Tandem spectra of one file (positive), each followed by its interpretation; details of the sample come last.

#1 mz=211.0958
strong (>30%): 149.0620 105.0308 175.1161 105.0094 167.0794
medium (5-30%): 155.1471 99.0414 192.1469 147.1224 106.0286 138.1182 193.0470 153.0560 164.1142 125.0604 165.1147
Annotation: The ion is C11H15O4+. This scan alone may not settle the call. Much of the strong signal is not assigned to this ion. RT 171 s.

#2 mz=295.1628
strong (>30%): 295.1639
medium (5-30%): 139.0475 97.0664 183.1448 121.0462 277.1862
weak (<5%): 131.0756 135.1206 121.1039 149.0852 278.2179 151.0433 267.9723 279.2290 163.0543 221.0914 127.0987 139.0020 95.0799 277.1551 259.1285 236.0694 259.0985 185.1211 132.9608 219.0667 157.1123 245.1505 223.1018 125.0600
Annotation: Mass differences fit H2O to 277.1551. Small ions: 97.0664 C6H9O+. No formula scored well. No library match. RT 172 s.

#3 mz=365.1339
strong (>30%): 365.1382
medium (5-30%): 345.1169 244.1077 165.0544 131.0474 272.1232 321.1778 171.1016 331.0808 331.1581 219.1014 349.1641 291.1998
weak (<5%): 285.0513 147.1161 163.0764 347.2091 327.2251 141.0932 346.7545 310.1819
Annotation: The ion is C20H22NaO5+. Another ion of the same compound would help confirm this. RT 172 s.

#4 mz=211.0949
strong (>30%): 149.0602 [C9H9O2+ (piece *CCOC(=O)c1ccccc1)]
medium (5-30%): 193.1323 149.0392 150.0581 183.1327 105.0303 195.1069 135.0651 [C5H11O4+ (piece *C(=O)OCCOCCO)] 149.0088
weak (<5%): 175.1389
Annotation: Likely 2-(2-Hydroxyethoxy)ethyl benzoate, O=C(OCCOCCO)c1ccccc1 (C11H14O4, [M+H]+). Class: Benzene and substituted derivatives. This scan alone may not settle the call. RT 173 s.
Ranked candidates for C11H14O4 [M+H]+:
- 2-(2-Hydroxyethoxy)ethyl benzoate, O=C(OCCOCCO)c1ccccc1 (0.77)
- other (0.23)

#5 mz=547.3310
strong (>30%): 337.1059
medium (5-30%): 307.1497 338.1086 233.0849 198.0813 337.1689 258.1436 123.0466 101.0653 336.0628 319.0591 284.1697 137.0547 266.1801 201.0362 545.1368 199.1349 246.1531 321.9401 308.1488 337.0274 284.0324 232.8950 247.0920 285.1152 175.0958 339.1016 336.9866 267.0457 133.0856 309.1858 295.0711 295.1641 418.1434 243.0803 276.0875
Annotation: The ion is C24H51O13+. This scan alone may not settle the call. Much of the strong signal is not assigned to this ion. RT 173 s.

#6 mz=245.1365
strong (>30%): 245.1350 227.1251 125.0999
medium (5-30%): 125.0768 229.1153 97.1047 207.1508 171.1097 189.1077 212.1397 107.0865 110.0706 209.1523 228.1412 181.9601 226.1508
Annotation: Mass differences fit H2O to 227.1251. Small ions: 107.0865 C8H11+. No formula scored well. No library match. RT 174 s.

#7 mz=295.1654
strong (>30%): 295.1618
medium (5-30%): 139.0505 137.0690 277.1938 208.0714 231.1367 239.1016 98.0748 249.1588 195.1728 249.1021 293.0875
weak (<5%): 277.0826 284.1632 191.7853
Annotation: Mass differences fit CH2O2 to 249.1588, C4H8 to 239.1016. No formula scored well. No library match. RT 174 s.

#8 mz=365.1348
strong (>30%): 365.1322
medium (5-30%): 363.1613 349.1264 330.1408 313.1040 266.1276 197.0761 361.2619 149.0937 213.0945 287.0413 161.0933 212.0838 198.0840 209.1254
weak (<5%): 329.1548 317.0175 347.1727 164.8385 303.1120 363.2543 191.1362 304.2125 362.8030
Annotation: Ion formula probably C20H22NaO5+. Another ion of the same compound would help confirm this. RT 174 s.

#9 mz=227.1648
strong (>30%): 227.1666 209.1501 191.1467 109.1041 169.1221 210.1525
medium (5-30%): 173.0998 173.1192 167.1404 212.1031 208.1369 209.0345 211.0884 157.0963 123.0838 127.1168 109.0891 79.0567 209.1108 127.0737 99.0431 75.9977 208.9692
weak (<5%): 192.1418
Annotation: The ion is C13H23O3+. This scan alone may not settle the call. Much of the strong signal is not assigned to this ion. RT 174 s.

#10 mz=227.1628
strong (>30%): 227.1643 [C13H23O3+ (precursor)] 209.1509 127.1118 [C8H15O+]
medium (5-30%): 109.0998 [C8H13+] 191.1435 [C13H19O+ (loss of 2 H2O)] 123.0763 151.1130 [C10H15O+ (loss of C3H8O2)] 167.1426 [C11H19O+ (loss of C2H4O2)] 99.0454 [C5H7O2+] 169.1164 173.1276 210.1530 95.0860 [C7H11+] 163.1499 [C12H19+ (loss of CH2O2 + H2O)] 105.0699 [C8H9+] 192.1484 137.0944 91.0586 93.0643 123.1187 [C9H15+] 208.1533 173.0872 189.1248 111.0459 [C6H7O2+] 164.1561 97.1028 [C7H13+] 128.1160
weak (<5%): 128.0762 167.1062 [C10H15O2+ (loss of C3H8O)] 127.0725 113.0942 169.0843 [C9H13O3+ (loss of C4H10)] 108.0904 149.1356 149.1227 135.1156
Annotation: Likely formula C13H22O3 ([M+H]+, ion C13H23O3+). RT 175 s.

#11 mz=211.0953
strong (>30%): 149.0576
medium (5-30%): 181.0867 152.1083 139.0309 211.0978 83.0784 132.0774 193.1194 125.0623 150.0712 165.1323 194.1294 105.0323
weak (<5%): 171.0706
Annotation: The ion is C11H15O4+. This scan alone may not settle the call. Much of the strong signal is not assigned to this ion. RT 175 s.

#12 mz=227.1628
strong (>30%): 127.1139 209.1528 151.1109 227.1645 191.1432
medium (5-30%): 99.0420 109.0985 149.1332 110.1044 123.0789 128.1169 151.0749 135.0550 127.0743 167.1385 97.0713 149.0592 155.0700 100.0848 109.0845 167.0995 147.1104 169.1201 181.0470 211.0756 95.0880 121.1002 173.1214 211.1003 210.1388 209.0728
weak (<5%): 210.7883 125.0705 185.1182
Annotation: Likely formula C13H22O3 ([M+H]+, ion C13H23O3+). RT 176 s.

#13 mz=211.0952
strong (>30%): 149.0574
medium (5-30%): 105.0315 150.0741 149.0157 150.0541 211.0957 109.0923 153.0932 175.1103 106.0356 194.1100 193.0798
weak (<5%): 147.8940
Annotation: The ion is C11H15O4+. This scan alone may not settle the call. Much of the strong signal is not assigned to this ion. RT 177 s.

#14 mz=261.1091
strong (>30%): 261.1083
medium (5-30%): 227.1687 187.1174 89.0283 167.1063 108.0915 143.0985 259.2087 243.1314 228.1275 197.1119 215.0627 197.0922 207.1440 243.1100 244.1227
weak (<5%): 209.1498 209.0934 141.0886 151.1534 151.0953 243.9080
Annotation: Ion formula probably C13H18NaO4+. Another ion of the same compound would help confirm this. RT 177 s.

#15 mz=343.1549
strong (>30%): 163.0742 [C10H11O2+]
medium (5-30%): 181.0177 105.0309 181.0504 [C9H9O4+] 182.0531 137.0587 [C8H9O2+] 297.1668 181.0334 336.1288 327.0839 179.1035 182.0324 151.0784 305.1653 164.0729 109.0321 340.1089 325.1187 91.0493 189.0777 [C8H13O5+] 197.0115 207.0925 238.0623 282.1812 299.0914 [C17H15O5+ (loss of C3H8)] 219.1277 297.1143 [C18H17O4+ (loss of C2H6O)] 314.2110 339.1766 341.2042
weak (<5%): 272.1682 343.1531 [C20H23O5+ (precursor)] 231.1294 153.0736 105.0134 122.0389
Annotation: Likely Di(propylene glycol) dibenzoate, CC(COCC(C)OC(=O)c1ccccc1)OC(=O)c1ccccc1 or a close isomer (C20H22O5, [M+H]+). This scan alone may not settle the call. RT 178 s.
Ranked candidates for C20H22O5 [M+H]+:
- Di(propylene glycol) dibenzoate, CC(COCC(C)OC(=O)c1ccccc1)OC(=O)c1ccccc1 (0.35)
- 2-(2-benzoyloxypropoxy)propyl benzoate, CC(COC(=O)c1ccccc1)OCC(C)OC(=O)c1ccccc1 (0.03)
- other (0.62)

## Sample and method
Sample origin: Homo sapiens
Acquired on: maXis
Study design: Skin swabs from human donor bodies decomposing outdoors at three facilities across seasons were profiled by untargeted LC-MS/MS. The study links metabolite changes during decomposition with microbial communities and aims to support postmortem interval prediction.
Extract: 80% methanol
Treatment: decomposition of donor body outdoors
Clinical group: deceased
Method: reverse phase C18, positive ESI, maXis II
Material: skin swab
Study: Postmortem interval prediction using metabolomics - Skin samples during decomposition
